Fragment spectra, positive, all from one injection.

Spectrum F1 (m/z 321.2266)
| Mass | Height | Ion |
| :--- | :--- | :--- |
| 69.0702 | 33 | C5H9+ |
| 81.0698 | 6 | C6H9+ |
| 83.0858 | 8 | C6H11+ |
| 89.0598 | 43 | C4H9O2+ |
| 93.0698 | 9 | C7H9+ |
| 95.0857 | 7 | C7H11+ |
| 97.0649 | 8 | C6H9O+ |
| 107.0857 | 9 | C8H11+ |
| 133.0860 | 9 | C6H13O3+ |
| 135.1167 | 51 | C10H15+ |
| 153.1271 | 52 | C10H17O+ |
| 197.1535 | 100 |  |
| 215.1646 | 28 | C12H23O3+ |
| 303.2161 | 34 | C16H31O5+ loss of H2O |
Interpretation: C16H33O6+; most likely C16H32O6 as [M+H]+. No structure assigned. Elutes at 253 s.

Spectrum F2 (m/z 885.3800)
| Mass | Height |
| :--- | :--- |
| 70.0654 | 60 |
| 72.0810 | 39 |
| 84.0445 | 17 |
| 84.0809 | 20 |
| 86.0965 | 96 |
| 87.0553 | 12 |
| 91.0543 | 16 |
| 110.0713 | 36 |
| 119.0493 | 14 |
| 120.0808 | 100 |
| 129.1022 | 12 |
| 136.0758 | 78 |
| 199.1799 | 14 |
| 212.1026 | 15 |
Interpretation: Fragments with one fitting formula: 136.0758 C8H10NO+, 129.1022 C6H13N2O+, 120.0808 C8H10N+, 110.0713 C5H8N3+, 91.0543 C7H7+, 87.0553 C3H7N2O+, 86.0965 C5H12N+, 84.0809 C5H10N+, 84.0445 C4H6NO+, 72.0810 C4H10N+, 70.0654 C4H8N+. Often a marker: 136.0758 (tyrosine immonium), 120.0808 (phenylalanine immonium), 110.0713 (histidine immonium); isomers are possible. No confident formula. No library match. Elutes at 269 s.

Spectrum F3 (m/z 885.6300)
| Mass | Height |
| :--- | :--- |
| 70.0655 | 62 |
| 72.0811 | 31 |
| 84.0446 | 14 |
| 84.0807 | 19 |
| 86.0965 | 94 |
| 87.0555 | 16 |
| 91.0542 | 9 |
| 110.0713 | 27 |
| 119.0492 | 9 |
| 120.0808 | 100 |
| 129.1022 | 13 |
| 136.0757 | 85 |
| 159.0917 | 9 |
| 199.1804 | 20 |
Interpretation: Fragments with one fitting formula: 159.0917 C10H11N2+, 136.0757 C8H10NO+, 129.1022 C6H13N2O+, 120.0808 C8H10N+, 110.0713 C5H8N3+, 91.0542 C7H7+, 87.0555 C3H7N2O+, 86.0965 C5H12N+, 84.0807 C5H10N+, 84.0446 C4H6NO+, 72.0811 C4H10N+, 70.0655 C4H8N+. Often a marker: 136.0757 (tyrosine immonium), 120.0808 (phenylalanine immonium), 110.0713 (histidine immonium); isomers are possible. No confident formula. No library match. Elutes at 270 s.

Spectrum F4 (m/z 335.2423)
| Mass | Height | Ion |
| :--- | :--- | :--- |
| 69.0702 | 10 | C5H9+ |
| 81.0700 | 11 | C6H9+ |
| 83.0856 | 22 | C6H11+ |
| 89.0597 | 37 | C4H9O2+ |
| 93.0698 | 13 | C7H9+ |
| 121.1012 | 8 | C9H13+ |
| 133.0857 | 12 | C6H13O3+ |
| 149.1325 | 46 | C11H17+ |
| 151.0967 | 12 | C6H15O4+ |
| 167.1431 | 31 | C11H19O+ |
| 211.1694 | 100 |  |
| 212.1725 | 9 |  |
| 229.1799 | 28 | C13H25O3+ |
| 317.2325 | 22 | C17H33O5+ loss of H2O |
Interpretation: Ion formula probably C17H35O6+. Another ion of the same compound would help confirm this. Elutes at 275 s.

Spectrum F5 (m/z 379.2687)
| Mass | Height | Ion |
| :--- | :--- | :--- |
| 69.0703 | 11 | C5H9+ |
| 83.0856 | 12 | C6H11+ |
| 89.0597 | 34 | C4H9O2+ |
| 93.0699 | 12 | C7H9+ |
| 95.0855 | 7 | C7H11+ |
| 107.0854 | 11 | C8H11+ |
| 133.0860 | 11 | C6H13O3+ |
| 149.1324 | 33 | C11H17+ |
| 167.1433 | 15 | C11H19O+ |
| 211.1692 | 100 |  |
| 212.1727 | 8 |  |
| 229.1798 | 18 | C13H25O3+ |
| 273.2058 | 9 | C15H29O4+ |
| 361.2590 | 9 | C19H37O6+ loss of H2O |
Interpretation: Ion formula C19H39O7+; adduct and structure open. Another ion of the same compound would help confirm this. Elutes at 279 s.

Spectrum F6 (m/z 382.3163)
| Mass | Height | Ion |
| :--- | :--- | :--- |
| 55.0547 | 10 | C4H7+ |
| 69.0702 | 16 | C5H9+ |
| 71.0860 | 7 | C5H11+ |
| 83.0856 | 23 | C6H11+ |
| 89.0597 | 100 | C4H9O2+ |
| 97.1012 | 44 | C7H13+ |
| 107.0703 | 12 | C4H11O3+ |
| 111.1169 | 12 | C8H15+ |
| 133.0859 | 43 | C6H13O3+ |
| 151.0959 | 6 | C6H15O4+ |
| 177.1123 | 12 | C8H17O4+ |
| 195.1226 | 42 | C8H19O5+ |
| 365.2899 | 49 | C19H41O6+ loss of NH3 |
| 366.2924 | 6 |  |
Interpretation: C19H44NO6+; most likely C19H40O6 as [M+NH4]+. No structure assigned. Elutes at 285 s.
Structure candidates for C19H40O6 [M+NH4]+, most likely first: CCCCCCCCCC(O)COCCOCCOCCOCCO, p=14%; OCCCCCCCCCCCOCCOCCOCCOCCO (in silico), p=4%; none of these, p=82%

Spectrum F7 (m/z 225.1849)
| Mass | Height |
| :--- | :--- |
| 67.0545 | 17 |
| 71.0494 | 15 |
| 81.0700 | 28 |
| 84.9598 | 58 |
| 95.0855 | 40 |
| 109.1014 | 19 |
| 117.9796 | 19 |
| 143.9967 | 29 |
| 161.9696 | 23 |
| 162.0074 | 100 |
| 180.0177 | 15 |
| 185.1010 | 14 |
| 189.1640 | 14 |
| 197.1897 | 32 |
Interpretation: Ion formula C14H25O2+; adduct and structure open. Much of the strong signal is not assigned to this ion. Elutes at 286 s.

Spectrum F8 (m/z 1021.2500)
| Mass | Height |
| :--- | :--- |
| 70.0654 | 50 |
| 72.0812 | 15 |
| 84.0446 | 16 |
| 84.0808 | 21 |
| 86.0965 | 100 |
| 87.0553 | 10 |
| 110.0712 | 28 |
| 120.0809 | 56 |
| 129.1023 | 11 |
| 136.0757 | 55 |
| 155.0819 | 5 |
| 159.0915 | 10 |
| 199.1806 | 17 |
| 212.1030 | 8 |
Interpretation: Fragments with one fitting formula: 159.0915 C10H11N2+, 136.0757 C8H10NO+, 129.1023 C6H13N2O+, 120.0809 C8H10N+, 110.0712 C5H8N3+, 87.0553 C3H7N2O+, 86.0965 C5H12N+, 84.0808 C5H10N+, 84.0446 C4H6NO+, 72.0812 C4H10N+, 70.0654 C4H8N+. Often a marker: 136.0757 (tyrosine immonium), 120.0809 (phenylalanine immonium), 110.0712 (histidine immonium); isomers are possible. No confident formula. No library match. Elutes at 304 s.

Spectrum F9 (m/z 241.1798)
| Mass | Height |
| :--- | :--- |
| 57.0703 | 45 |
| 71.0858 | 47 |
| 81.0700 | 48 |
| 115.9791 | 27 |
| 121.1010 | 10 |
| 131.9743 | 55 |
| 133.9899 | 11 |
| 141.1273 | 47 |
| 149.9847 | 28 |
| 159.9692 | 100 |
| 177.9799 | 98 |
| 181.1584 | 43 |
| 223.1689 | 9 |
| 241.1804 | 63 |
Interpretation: Ion formula probably C14H25O3+. Much of the strong signal is not assigned to this ion. Elutes at 308 s.

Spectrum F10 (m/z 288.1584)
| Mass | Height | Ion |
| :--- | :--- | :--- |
| 69.0702 | 3 | C5H9+ |
| 86.0966 | 8 | C5H12N+ |
| 90.9765 | 23 |  |
| 135.0439 | 50 | C8H7O2+ |
| 158.1239 | 4 |  |
| 170.8137 | 5 |  |
| 188.7878 | 5 |  |
| 226.8950 | 5 |  |
| 237.9099 | 8 |  |
| 288.1591 | 100 | C17H22NO3+ (precursor) |
Interpretation: Tentatively Piperanine, O=C(C=CCCc1ccc2c(c1)OCO2)N1CCCCC1 (C17H21NO3, [M+H]+). A better scan would help confirm this. Elutes at 312 s.
Structure candidates for C17H21NO3 [M+H]+, most likely first: Piperanine, O=C(C=CCCc1ccc2c(c1)OCO2)N1CCCCC1, p=62%; none of these, p=38%

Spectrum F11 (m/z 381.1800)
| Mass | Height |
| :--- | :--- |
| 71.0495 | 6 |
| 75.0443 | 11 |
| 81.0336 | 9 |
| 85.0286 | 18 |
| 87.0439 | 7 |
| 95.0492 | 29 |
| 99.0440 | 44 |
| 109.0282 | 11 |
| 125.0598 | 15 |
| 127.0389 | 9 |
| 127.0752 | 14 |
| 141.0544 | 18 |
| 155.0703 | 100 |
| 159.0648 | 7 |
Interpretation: Fragments with one fitting formula: 155.0703 C8H11O3+, 141.0544 C7H9O3+, 127.0752 C7H11O2+, 127.0389 C6H7O3+, 125.0598 C7H9O2+, 109.0282 C6H5O2+, 99.0440 C5H7O2+, 95.0492 C6H7O+, 87.0439 C4H7O2+, 85.0286 C4H5O2+, 81.0336 C5H5O+, 75.0443 C3H7O2+, 71.0495 C4H7O+. Formula candidates: C22H25N2O4+ 0.24; C18H31NaO5P+ 0.10; C14H29N4O6S+ 0.09. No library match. Elutes at 330 s.

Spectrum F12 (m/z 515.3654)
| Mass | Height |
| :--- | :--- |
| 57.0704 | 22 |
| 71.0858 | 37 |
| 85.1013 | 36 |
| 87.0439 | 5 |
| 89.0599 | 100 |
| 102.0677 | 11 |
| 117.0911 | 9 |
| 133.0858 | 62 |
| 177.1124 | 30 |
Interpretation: Fragments with one fitting formula: 133.0858 C6H13O3+, 117.0911 C6H13O2+, 89.0599 C4H9O2+, 87.0439 C4H7O2+, 85.1013 C6H13+, 71.0858 C5H11+, 57.0704 C4H9+. Often a marker: 133.0858 (polyethylene glycol unit), 89.0599 (polyethylene glycol unit); isomers are possible. No confident formula. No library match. Elutes at 357 s.

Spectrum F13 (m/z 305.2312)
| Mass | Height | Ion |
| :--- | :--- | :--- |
| 57.0704 | 41 | C4H9+ |
| 59.0496 | 33 | C3H7O+ |
| 71.0858 | 51 | C5H11+ |
| 83.0853 | 5 | C6H11+ |
| 84.9599 | 12 |  |
| 85.1012 | 49 | C6H13+ |
| 87.0441 | 57 | C4H7O2+ |
| 89.0597 | 30 | C4H9O2+ |
| 90.9769 | 6 |  |
| 103.0389 | 100 | C4H7O3+ |
| 103.0753 | 59 | C5H11O2+ |
| 107.0702 | 40 | C4H11O3+ |
| 119.0700 | 25 | C5H11O3+ |
| 147.0655 | 5 | C6H11O4+ |
Interpretation: Ion formula probably C16H33O5+. Elutes at 367 s.
Structure candidates for C16H32O5 [M+H]+, most likely first: 2-[2-(2-decoxyethoxy)ethoxy]acetic acid, CCCCCCCCCCOCCOCCOCC(=O)O (in silico), p=15%; none of these, p=85%

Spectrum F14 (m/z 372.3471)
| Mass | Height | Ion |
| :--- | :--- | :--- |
| 56.9282 | 3 |  |
| 57.0704 | 6 | C4H9+ |
| 113.0662 | 3 |  |
| 283.2631 | 100 | C18H35O2+ loss of C4H11NO |
| 284.2661 | 17 |  |
| 372.3471 | 29 | C22H46NO3+ (precursor) |
Interpretation: Likely 2-hexadecanoyloxyethyl-(2-hydroxyethyl)-dimethylazanium, CCCCCCCCCCCCCCCC(=O)OCC[N+](C)(C)CCO or a close isomer (C22H46NO3, [M]+). Elutes at 390 s.
Structure candidates for C22H46NO3 [M]+, most likely first: 2-hexadecanoyloxyethyl-(2-hydroxyethyl)-dimethylazanium, CCCCCCCCCCCCCCCC(=O)OCC[N+](C)(C)CCO, p=79%; none of these, p=21%

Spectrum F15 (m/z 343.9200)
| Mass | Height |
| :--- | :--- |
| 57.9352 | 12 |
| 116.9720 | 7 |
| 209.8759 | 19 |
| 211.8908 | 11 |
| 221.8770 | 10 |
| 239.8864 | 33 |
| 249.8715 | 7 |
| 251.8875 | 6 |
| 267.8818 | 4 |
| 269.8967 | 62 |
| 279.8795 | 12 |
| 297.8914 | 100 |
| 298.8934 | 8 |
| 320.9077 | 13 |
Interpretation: Likely inorganic or metal-containing ion. Elutes at 711 s.

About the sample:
Sample origin: Homo sapiens
Acquired on: Q Exactive
Preparation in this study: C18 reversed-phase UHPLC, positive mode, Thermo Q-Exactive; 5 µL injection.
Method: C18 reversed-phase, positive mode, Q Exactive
Time: waking
Project: SEED - - part 1 Jan 2018
Repository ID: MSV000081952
